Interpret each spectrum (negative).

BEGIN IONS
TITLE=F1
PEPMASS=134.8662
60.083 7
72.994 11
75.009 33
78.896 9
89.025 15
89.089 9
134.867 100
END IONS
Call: Unknown. Retention time: 858 s. Collision energy 53.

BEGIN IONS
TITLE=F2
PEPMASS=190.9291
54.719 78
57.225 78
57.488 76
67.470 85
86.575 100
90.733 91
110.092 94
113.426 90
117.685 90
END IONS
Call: Likely inorganic or metal-containing ion. A better scan would help confirm this. Estimated probability 0.78. Retention time: 839 s. Collision energy 53.

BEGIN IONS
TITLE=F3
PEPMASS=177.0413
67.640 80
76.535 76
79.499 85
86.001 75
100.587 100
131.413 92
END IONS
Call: Best ion formula, uncertain: C7H5N4O2-. This ion alone may not settle the call. Some main peaks are unassigned, so the spectrum may be mixed. Retention time: 849 s. Collision energy 53.

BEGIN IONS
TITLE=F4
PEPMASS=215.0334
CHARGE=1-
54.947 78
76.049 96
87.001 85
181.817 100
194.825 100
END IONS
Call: Likely inorganic or metal-containing ion. Estimated probability 0.65. Retention time: 856 s. Collision energy 53.

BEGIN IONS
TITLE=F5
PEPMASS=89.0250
71.014 4 C3H3O2-
72.993 1 C2HO3-
87.010 2
89.025 100 precursor
END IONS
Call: Likely formula C3H6O3 ([M-H]-, ion C3H5O3-). Estimated probability 0.84. Retention time: 848 s. Collision energy 53.
Ranked candidates for C3H6O3 [M-H]-: Lactic acid, CC(O)C(=O)O 17% | 1,1-dihydroxypropan-2-one, CC(=O)C(O)O 8% | Dihydroxyacetone, O=C(CO)CO 6% | prop-2-ene-1,1,2-triol, C=C(O)C(O)O 5% | 3,3-dihydroxypropanal, O=CCC(O)O 4% | not listed 60%

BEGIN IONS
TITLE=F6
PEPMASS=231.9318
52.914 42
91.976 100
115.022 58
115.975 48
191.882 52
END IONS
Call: Likely inorganic or metal-containing ion. Estimated probability 0.65. Retention time: 830 s. Collision energy 53.

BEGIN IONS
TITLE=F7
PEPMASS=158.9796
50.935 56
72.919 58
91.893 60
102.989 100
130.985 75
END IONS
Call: Likely inorganic or metal-containing ion. Estimated probability 0.65. Retention time: 856 s. Collision energy 53.

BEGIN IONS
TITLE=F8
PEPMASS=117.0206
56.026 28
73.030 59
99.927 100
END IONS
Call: Best ion formula, uncertain: C5HN4-. This ion alone may not settle the call. The spectrum may be mixed. Retention time: 859 s. Collision energy 53.

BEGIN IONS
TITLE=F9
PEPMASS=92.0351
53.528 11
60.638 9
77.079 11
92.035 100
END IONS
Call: The ion is C2H6NO3-. A better scan would help confirm this. Retention time: 829 s. Collision energy 53.

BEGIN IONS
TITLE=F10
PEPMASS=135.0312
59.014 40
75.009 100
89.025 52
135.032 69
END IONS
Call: Best ion formula, uncertain: C5H3N4O-. A better scan would help confirm this. Retention time: 826 s. Collision energy 53.

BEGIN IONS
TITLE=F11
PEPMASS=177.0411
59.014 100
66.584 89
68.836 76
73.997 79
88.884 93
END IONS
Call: Best ion formula, uncertain: C7H5N4O2-. Some main peaks are unassigned, so the spectrum may be mixed. Retention time: 823 s. Collision energy 53.

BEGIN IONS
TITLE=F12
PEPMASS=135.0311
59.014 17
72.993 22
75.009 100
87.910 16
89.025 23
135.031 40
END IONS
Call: Losses from the precursor: CH2O2 to 89.025. Retention time: 849 s. Collision energy 53.

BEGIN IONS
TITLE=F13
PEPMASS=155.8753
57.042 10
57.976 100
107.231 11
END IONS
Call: Likely inorganic or metal-containing ion. A better scan would help confirm this. Estimated probability 0.78. Retention time: 855 s. Collision energy 53.

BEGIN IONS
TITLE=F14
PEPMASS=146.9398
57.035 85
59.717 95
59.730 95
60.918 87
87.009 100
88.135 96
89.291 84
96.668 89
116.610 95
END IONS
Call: Likely inorganic or metal-containing ion. A better scan would help confirm this. Estimated probability 0.77. Retention time: 842 s. Collision energy 53.

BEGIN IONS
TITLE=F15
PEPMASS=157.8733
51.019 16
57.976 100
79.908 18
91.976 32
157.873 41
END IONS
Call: Likely inorganic or metal-containing ion. Estimated probability 0.80. Retention time: 843 s. Collision energy 53.

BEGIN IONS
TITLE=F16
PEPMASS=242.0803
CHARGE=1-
72.085 1
78.959 100 O3P-
91.974 2
105.994 1
128.835 1
152.997 2
168.044 6 C4H11NO4P-
242.080 6 precursor
END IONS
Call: Likely formula C7H18NO6P ([M-H]-, ion C7H17NO6P-). Estimated probability 0.82. Retention time: 829 s. Collision energy 53.

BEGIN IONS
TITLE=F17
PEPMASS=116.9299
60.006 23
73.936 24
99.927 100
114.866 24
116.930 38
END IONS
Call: Likely inorganic or metal-containing ion. Estimated probability 0.65. The spectrum may be mixed. Retention time: 855 s. Collision energy 53.

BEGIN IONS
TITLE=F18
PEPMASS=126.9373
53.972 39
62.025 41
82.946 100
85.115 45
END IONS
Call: Likely inorganic or metal-containing ion. A better scan would help confirm this. Estimated probability 0.78. Retention time: 858 s. Collision energy 53.

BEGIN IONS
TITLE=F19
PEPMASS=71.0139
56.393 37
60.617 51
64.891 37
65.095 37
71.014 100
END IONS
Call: Best ion formula, uncertain: C3H3O2-. Possibly formed in the source. Some main peaks are unassigned, so the spectrum may be mixed. Retention time: 839 s. Collision energy 53.

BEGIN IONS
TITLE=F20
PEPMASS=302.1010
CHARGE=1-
78.959 100 O3P-
91.976 22
98.098 16 C6H12N-
243.082 34
END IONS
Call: Best ion formula, uncertain: C9H21NO8P-. This ion alone may not settle the call. Estimated probability 0.73. Retention time: 830 s. Collision energy 53.

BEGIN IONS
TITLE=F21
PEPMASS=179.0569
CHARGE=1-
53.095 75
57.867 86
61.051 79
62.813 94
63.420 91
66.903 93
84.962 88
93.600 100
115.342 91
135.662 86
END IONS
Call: Best ion formula, uncertain: C7H7N4O2-. A better scan would help confirm this. Some main peaks are unassigned, so the spectrum may be mixed. Retention time: 845 s. Collision energy 53.

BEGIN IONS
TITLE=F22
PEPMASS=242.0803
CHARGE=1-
78.959 100 O3P-
87.592 3
91.972 4
97.364 3
169.048 3
189.584 3
END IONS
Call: Likely formula C7H18NO6P ([M-H]-, ion C7H17NO6P-). Estimated probability 0.82. Retention time: 833 s. Collision energy 53.

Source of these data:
Sample origin: Rattus norvegicus
Acquired on: Thermo Q Exactive Orbitrap
Health: control (group housed)
Material: serum
Treatment: vehicle (saline)
Time: 3 weeks treatment
This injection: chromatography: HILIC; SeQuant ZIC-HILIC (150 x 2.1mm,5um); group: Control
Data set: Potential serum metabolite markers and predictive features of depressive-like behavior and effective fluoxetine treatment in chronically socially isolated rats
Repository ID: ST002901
